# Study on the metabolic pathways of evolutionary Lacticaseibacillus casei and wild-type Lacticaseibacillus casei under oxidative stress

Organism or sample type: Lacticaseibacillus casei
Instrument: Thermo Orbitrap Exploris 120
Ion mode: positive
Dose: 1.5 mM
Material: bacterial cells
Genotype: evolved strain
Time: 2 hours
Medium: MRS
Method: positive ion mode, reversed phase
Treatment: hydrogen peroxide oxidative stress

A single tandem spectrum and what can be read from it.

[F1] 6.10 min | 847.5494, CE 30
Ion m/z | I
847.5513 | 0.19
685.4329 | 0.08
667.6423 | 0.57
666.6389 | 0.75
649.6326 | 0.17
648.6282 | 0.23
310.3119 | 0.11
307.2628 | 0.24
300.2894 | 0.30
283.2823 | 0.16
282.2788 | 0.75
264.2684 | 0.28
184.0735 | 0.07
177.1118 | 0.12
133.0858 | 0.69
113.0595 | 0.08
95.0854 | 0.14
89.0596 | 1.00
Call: Low-mass fragments fit 133.0858 C6H13O3+, 113.0595 C6H9O2+, 95.0854 C7H11+, 89.0596 C4H9O2+. Often a marker: 133.0858 (polyethylene glycol unit), 89.0596 (polyethylene glycol unit); isomers are possible. No confident formula. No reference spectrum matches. The spectrum may be mixed.
